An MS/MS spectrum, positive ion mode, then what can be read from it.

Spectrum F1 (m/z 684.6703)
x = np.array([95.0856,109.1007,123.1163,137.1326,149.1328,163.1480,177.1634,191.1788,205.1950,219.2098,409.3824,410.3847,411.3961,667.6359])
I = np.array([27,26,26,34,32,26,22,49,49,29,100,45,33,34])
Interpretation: Ion C46H86NO2+, likely [M+NH4]+ of C46H82O2; structure open. Retention 18.8 min.

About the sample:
Organism or sample type: Euphorbia hyssopifolia
MS platform: Maxis II q-TOF
Preparation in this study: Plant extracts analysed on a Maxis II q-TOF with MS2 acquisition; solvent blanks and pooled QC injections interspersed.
Material: stem
Study: Various plant parts
